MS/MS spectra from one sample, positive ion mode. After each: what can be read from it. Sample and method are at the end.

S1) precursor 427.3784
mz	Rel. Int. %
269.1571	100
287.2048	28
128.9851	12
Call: Composition C26H51O4+; not identified further. This scan alone may not settle the call. Some main peaks are unassigned, so the spectrum may be mixed. Retention time: 1.3 min.

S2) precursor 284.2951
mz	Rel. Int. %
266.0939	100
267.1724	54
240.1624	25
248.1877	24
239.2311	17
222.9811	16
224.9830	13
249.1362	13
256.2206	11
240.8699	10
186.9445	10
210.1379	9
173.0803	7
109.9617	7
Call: Best ion formula, uncertain: C18H38NO+. Some main peaks are unassigned, so the spectrum may be mixed. Retention time: 1.6 min.

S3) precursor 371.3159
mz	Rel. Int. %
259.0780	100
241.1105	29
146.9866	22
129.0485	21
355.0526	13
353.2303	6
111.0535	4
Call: Composition C22H43O4+; not identified further. This scan alone may not settle the call. Some main peaks are unassigned, so the spectrum may be mixed. Retention time: 1.3 min.

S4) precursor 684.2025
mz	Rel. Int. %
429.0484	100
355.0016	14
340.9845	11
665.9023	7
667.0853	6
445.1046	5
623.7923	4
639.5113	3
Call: Likely siloxane background ion. This scan alone may not settle the call. Estimated probability 0.93. Retention time: 1.6 min.

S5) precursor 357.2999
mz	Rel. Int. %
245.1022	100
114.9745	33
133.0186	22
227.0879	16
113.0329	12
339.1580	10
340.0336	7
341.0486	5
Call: Composition C21H41O4+; not identified further. This scan alone may not settle the call. Some main peaks are unassigned, so the spectrum may be mixed. Retention time: 1.2 min.

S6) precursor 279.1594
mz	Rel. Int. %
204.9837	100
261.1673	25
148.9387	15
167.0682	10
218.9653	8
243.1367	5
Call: Best ion formula, uncertain: C16H23O4+. This scan alone may not settle the call. Some main peaks are unassigned, so the spectrum may be mixed. Retention time: 1.3 min.

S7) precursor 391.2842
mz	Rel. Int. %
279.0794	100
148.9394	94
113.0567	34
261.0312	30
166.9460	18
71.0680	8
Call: Best ion formula, uncertain: C24H39O4+. This scan alone may not settle the call. Some main peaks are unassigned, so the spectrum may be mixed. Retention time: 1.1 min.

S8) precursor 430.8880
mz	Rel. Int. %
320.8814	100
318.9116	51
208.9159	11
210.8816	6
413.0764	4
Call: Likely inorganic or metal-containing ion. This scan alone may not settle the call. Estimated probability 0.78. Retention time: 1.2 min.

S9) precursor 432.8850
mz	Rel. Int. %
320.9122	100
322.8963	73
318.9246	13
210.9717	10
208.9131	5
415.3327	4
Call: Likely inorganic or metal-containing ion. This scan alone may not settle the call. Estimated probability 0.78. Retention time: 1.2 min.

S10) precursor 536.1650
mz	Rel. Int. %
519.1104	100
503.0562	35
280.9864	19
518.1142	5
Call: Likely siloxane background ion. This scan alone may not settle the call. Estimated probability 0.93. Retention time: 1.4 min.

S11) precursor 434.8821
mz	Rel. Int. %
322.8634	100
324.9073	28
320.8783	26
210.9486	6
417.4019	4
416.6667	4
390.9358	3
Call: Likely inorganic or metal-containing ion. Estimated probability 0.80. Retention time: 1.5 min.

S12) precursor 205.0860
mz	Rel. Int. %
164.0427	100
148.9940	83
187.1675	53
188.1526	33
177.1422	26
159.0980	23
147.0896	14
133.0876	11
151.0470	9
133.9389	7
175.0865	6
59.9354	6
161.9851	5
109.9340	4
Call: Composition C12H13O3+; not identified further. This scan alone may not settle the call. Some main peaks are unassigned, so the spectrum may be mixed. Retention time: 1.7 min.

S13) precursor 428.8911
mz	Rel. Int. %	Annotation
98.9843	100
208.9530	53	C3H8Cl2O4P+
359.0280	11
318.9215	8
341.0183	5
149.0448	4
Call: Likely Tris(1,3-dichloro-2-propyl) phosphate, O=P(OC(CCl)CCl)(OC(CCl)CCl)OC(CCl)CCl or a close isomer (C9H15Cl6O4P, [M+H]+). Estimated probability 0.77. Retention time: 1.4 min.
Ranked candidates for C9H15Cl6O4P [M+H]+: Tris(1,3-dichloro-2-propyl) phosphate, O=P(OC(CCl)CCl)(OC(CCl)CCl)OC(CCl)CCl: 0.40 | other: 0.60

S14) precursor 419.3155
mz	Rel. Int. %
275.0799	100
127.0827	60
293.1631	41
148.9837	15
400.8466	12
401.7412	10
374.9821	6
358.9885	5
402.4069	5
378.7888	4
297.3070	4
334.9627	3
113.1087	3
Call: Best ion formula, uncertain: C26H43O4+. This scan alone may not settle the call. Some main peaks are unassigned, so the spectrum may be mixed. Retention time: 1.2 min.

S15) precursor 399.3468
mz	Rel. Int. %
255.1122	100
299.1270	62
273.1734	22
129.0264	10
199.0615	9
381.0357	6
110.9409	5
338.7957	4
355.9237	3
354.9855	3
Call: Composition C24H47O4+; not identified further. This scan alone may not settle the call. Some main peaks are unassigned, so the spectrum may be mixed. Retention time: 1.5 min.

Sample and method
Organism: Homo sapiens
MS platform: LTQ Orbitrap Velos
Sample: strain: Calu-3; material: cultured lung cells, lipid extract; time: 12 h; extract: MPLEx chloroform/methanol, organic phase (lipids); treatment: mock infection; method: lipidomics LC-MS/MS, positive mode, C18 column, LTQ Orbitrap Velos
Study: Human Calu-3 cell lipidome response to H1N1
Tags: omics, lipidomics, H7N9
Accession: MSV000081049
